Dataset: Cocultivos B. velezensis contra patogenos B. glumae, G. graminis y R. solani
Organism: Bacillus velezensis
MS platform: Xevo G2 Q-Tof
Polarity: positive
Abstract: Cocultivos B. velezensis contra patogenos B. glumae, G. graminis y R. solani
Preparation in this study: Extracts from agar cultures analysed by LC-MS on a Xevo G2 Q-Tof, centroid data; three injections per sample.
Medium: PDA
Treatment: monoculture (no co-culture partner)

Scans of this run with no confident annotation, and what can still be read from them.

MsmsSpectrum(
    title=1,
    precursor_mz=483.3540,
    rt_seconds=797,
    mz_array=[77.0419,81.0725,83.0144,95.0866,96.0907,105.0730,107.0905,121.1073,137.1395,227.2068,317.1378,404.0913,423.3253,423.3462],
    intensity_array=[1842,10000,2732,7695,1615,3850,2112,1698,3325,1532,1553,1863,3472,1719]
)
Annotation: Fragments with one fitting formula: 95.0866 C7H11+.

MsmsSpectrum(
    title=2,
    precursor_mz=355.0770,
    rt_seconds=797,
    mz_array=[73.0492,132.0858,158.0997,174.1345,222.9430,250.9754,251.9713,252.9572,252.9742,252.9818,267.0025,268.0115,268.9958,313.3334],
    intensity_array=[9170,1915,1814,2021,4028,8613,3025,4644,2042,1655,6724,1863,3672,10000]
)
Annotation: Reads as inorganic or metal-containing ion. A better scan would help confirm this. Estimated probability 0.78.

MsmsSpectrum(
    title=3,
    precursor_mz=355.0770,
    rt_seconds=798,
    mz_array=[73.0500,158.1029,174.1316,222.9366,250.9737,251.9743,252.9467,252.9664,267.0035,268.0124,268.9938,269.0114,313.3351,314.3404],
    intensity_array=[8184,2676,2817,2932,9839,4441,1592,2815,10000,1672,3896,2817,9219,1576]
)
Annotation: Reads as inorganic or metal-containing ion. A better scan would help confirm this. Estimated probability 0.78.

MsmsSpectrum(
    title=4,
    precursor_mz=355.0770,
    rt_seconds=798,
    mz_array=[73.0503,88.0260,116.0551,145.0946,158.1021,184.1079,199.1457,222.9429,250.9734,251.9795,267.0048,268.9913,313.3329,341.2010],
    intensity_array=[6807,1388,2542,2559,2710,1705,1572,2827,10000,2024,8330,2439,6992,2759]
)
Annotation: Reads as inorganic or metal-containing ion. A better scan would help confirm this. Estimated probability 0.78.

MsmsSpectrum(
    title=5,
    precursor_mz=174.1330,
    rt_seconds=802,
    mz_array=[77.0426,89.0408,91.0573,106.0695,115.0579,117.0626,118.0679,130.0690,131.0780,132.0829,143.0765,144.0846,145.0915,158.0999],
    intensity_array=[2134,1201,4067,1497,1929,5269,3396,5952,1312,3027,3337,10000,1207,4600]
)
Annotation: Neutral losses: C3H9N to 115.0579, C5H8 to 106.0695.

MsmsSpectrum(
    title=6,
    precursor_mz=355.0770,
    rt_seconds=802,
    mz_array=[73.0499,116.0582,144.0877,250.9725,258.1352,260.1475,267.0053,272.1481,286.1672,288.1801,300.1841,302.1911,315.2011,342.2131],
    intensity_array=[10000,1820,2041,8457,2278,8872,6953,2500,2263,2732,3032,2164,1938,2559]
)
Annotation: Reads as inorganic or metal-containing ion. A better scan would help confirm this. Estimated probability 0.78.

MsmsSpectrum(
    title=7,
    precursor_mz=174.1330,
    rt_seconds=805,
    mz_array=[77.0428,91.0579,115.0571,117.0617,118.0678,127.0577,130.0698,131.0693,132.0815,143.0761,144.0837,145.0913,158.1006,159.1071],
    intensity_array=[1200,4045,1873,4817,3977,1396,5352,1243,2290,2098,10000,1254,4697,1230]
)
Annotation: Not annotated.

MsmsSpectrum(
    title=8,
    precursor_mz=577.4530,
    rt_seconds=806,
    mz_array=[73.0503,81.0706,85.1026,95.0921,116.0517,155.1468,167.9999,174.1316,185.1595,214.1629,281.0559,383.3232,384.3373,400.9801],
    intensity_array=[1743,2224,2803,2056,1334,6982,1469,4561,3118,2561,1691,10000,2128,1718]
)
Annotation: Fragments with one fitting formula: 81.0706 C6H9+.

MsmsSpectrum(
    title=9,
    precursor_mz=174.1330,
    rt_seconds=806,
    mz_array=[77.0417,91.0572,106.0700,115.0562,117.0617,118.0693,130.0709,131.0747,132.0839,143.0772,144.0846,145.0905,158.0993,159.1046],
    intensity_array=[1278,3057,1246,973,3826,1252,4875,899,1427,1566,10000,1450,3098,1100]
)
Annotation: Neutral losses: C4H8 to 118.0693, C5H8 to 106.0700.

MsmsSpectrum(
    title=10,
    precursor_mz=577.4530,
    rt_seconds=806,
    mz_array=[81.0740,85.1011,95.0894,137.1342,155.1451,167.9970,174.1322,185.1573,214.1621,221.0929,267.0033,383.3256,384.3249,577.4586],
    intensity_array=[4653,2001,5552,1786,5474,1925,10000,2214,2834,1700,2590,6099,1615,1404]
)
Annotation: Fragments with one fitting formula: 137.1342 C10H17+, 85.1011 C6H13+.

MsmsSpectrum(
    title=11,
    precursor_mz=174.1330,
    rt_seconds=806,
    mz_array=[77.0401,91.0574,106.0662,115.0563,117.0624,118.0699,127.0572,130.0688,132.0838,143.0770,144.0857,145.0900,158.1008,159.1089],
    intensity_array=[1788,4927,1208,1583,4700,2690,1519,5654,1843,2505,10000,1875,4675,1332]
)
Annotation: Neutral losses: C4H8 to 118.0699.

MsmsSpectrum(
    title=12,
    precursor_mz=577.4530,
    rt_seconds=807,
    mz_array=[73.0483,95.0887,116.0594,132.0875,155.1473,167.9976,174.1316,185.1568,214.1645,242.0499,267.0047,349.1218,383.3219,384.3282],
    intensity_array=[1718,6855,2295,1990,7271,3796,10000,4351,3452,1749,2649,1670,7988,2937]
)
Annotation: Unknown.

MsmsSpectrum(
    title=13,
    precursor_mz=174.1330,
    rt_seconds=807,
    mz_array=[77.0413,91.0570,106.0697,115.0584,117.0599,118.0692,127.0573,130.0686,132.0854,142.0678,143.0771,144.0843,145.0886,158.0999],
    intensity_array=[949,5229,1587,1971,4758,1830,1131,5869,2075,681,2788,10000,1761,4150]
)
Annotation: Neutral losses: C3H6 to 132.0854, C4H8 to 118.0692, C3H9N to 115.0584, C5H8 to 106.0697.

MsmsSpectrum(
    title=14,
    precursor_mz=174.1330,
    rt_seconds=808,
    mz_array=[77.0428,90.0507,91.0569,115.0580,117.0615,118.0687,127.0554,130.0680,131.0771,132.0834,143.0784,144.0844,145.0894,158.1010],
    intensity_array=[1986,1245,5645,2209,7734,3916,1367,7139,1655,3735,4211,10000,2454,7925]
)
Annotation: Neutral losses: C4H8 to 118.0687, C3H9N to 115.0580. Formula candidates: C9H20NS+, score 0.28.

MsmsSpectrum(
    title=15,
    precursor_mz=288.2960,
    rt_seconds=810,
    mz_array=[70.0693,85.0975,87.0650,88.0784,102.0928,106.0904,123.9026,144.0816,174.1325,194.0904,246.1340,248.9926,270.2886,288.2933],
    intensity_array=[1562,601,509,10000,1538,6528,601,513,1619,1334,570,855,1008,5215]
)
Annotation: No confident match or formula.

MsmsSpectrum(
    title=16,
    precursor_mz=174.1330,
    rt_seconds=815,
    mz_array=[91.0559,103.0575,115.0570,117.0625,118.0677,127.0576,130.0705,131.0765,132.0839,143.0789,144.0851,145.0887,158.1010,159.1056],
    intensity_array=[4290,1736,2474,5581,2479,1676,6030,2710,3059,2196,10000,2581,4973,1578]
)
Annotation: No confident match or formula.

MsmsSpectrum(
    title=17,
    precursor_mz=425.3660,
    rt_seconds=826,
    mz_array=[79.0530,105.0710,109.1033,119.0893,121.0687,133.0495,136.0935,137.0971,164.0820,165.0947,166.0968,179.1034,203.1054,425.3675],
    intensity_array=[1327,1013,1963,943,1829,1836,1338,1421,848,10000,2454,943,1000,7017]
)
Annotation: Fragments with one fitting formula: 137.0971 C9H13O+, 105.0710 C8H9+.

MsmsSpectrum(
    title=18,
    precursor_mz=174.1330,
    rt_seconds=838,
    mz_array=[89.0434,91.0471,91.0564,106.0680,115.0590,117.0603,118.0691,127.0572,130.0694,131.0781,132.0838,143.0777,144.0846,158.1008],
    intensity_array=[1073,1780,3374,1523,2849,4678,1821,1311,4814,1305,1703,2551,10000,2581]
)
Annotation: Neutral losses: C4H8 to 118.0691, C3H9N to 115.0590.

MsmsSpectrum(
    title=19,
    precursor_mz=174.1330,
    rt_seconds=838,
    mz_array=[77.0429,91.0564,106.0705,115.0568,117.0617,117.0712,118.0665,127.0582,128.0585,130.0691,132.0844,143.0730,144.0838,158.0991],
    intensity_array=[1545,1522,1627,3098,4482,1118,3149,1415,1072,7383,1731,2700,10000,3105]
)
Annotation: Neutral losses: C5H8 to 106.0705.

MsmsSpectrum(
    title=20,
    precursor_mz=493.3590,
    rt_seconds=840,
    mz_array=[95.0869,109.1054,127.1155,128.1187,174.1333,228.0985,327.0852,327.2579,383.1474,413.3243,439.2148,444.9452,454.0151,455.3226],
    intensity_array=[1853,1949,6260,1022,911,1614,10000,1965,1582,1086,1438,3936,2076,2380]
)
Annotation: Fragments with one fitting formula: 95.0869 C7H11+.

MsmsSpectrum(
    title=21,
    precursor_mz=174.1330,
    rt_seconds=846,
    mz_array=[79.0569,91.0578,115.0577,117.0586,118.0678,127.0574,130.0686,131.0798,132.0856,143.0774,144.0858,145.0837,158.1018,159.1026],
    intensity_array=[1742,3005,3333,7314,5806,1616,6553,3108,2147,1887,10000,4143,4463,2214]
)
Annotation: Neutral losses: C3H6 to 132.0856.

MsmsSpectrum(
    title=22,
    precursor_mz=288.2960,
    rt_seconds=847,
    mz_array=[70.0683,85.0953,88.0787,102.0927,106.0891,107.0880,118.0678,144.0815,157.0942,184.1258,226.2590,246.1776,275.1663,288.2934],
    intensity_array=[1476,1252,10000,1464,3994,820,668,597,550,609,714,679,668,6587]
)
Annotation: Unknown.

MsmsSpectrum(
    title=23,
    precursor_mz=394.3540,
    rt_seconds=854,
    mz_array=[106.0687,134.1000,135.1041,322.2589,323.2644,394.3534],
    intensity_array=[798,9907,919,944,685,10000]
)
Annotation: Formula candidates: C25H48NS+, score 0.19.

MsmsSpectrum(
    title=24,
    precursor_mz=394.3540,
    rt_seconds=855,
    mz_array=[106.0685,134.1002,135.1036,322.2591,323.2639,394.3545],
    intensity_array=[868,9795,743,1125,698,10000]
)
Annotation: Formula candidates: C25H48NS+, score 0.19.

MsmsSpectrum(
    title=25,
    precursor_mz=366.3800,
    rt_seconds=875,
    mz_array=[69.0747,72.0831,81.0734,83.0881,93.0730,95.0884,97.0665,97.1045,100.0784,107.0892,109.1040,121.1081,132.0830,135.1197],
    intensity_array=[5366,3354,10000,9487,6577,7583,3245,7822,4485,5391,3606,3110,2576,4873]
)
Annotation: Unknown.

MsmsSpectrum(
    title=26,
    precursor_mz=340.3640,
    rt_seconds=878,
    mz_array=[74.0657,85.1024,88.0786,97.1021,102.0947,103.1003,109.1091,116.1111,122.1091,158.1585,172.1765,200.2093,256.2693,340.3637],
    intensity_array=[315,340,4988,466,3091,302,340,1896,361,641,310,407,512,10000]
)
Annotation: Fragments with one fitting formula: 97.1021 C7H13+, 85.1024 C6H13+.

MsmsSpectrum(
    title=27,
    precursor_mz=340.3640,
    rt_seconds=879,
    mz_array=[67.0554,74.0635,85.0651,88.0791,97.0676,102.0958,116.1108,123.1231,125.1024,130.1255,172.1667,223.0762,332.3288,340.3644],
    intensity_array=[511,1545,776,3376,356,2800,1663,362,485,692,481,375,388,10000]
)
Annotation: Fragments with one fitting formula: 67.0554 C5H7+.

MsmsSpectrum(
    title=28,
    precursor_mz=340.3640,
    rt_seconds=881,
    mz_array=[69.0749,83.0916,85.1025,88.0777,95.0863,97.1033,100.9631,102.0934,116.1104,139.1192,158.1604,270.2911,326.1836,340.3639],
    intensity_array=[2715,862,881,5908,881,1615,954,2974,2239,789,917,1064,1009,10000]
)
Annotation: Fragments with one fitting formula: 95.0863 C7H11+, 85.1025 C6H13+.

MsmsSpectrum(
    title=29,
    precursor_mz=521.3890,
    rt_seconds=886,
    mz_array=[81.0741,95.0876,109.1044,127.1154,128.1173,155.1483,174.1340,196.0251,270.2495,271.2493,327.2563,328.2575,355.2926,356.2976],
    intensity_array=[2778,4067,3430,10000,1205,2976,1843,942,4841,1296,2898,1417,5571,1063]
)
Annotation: Composition C29H54NaO6+; not identified further. Some main peaks are unassigned, so the spectrum may be mixed.
